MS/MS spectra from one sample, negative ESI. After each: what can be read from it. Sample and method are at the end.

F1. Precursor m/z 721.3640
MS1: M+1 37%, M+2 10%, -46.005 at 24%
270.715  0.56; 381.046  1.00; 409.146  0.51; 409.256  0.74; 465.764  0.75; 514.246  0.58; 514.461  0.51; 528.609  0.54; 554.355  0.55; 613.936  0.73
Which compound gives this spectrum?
Tentative composition C34H57O16-. A better scan would help confirm this. Much of the strong signal is not assigned to this ion. RT 4327 s. CE 35.

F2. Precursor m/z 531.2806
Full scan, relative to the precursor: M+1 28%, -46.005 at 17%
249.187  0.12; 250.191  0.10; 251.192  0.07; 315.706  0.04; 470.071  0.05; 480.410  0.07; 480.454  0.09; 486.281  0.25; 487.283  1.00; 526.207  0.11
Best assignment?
Tentative composition C26H43O11-. Much of the strong signal is not assigned to this ion. RT 4404 s. CE 35.

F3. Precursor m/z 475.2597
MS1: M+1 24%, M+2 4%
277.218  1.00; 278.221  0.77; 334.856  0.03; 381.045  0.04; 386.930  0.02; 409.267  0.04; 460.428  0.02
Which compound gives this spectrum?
Ranked ion formulas (unconfirmed): C29H35N2O4- (score 0.62, explains 48%). The first would be C29H36N2O4 as [M-H]-. RT 4505 s. CE 35.

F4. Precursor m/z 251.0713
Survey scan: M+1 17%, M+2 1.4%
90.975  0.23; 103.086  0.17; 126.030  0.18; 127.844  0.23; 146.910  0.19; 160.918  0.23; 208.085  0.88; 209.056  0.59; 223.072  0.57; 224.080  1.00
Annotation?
Tentative composition C16H11O3-. Much of the strong signal is not assigned to this ion. RT 4431 s. CE 35.

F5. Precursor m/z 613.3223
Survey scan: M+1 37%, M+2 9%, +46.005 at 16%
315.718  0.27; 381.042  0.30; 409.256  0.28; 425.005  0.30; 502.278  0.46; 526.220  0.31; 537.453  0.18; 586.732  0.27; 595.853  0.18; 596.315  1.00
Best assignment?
Composition C31H49O12-; not identified further. A better scan would help confirm this. Much of the strong signal is not assigned to this ion. RT 4189 s. CE 35.

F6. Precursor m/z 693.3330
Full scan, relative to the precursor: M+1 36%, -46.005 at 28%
268.256  0.07; 268.333  0.09; 397.313  0.08; 425.019  0.16 = C13H13O16-; 554.254  0.08; 581.470  0.10; 582.004  0.08; 647.331  1.00 = C31H51O14- (CH2O2 lost); 649.806  0.10; 687.652  0.07
Which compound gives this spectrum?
Tentative composition C32H53O16-. (p = 0.68). RT 3940 s. CE 35.

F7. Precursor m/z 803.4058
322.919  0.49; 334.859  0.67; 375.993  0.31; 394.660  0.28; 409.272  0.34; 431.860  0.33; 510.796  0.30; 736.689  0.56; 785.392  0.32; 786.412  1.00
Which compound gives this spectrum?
Tentative composition C39H63O17-. Much of the strong signal is not assigned to this ion. RT 4030 s. CE 35.

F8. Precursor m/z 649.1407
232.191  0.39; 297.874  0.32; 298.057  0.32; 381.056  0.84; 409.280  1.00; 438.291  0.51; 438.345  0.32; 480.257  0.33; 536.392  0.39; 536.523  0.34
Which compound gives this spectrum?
Tentative composition C29H29O17-. A better scan would help confirm this. Much of the strong signal is not assigned to this ion. RT 4124 s. CE 35.

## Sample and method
Listed for the study as a whole: Petroselinum crispum, blank sample
Instrument: LTQ-FT (Thermo Fisher Scientific)
This injection: treatment: greenhouse grown, 15N labeled; cultivar: Paramount; tissue: shoot
Title: LC-MS analysis of parsley
